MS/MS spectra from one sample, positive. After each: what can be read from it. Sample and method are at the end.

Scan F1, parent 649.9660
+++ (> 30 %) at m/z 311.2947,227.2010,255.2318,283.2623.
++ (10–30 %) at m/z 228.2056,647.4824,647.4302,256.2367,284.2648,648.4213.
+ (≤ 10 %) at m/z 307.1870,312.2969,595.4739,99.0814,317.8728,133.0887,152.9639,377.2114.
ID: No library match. No confident formula. By mass alone: 99.0814 C6H11O+. Observed at 9.7 min.

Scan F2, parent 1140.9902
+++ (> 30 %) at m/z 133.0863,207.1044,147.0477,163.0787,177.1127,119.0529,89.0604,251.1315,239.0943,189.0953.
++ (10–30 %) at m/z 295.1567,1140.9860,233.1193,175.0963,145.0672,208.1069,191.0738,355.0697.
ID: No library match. No confident formula. By mass alone: 89.0604 C4H9O2+. Observed at 9.7 min.

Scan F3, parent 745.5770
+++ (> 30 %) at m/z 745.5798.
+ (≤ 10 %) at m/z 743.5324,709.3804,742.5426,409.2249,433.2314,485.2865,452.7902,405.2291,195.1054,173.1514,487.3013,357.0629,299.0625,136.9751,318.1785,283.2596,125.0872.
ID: Best ion formula, uncertain: C40H82NaO10+. Another ion of the same compound would help confirm this. Observed at 9.4 min.

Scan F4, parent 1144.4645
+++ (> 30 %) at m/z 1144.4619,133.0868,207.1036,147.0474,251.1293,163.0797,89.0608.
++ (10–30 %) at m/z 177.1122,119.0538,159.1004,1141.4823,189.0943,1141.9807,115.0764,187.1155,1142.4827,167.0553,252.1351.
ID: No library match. No confident formula. By mass alone: 115.0764 C6H11O2+. Observed at 9.5 min.

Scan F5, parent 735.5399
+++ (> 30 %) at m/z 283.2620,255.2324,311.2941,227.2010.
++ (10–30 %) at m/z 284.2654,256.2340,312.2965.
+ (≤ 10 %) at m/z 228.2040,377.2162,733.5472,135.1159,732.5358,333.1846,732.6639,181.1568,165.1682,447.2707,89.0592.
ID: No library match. Candidate ion formulas, none certain: C43H75O9+, score 0.47. Observed at 9.6 min.

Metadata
Organism or sample type: Homo sapiens
Mass spectrometer: maXis
Run details: material: face skin swab; side: Right; treatment: immunosuppressant therapy after organ transplant; clinical group: transplant recipients, chronic illness; extract: methanol 100%; time: clinic visit; method: reverse phase C18, ESI positive, maXis Impact HD
Title: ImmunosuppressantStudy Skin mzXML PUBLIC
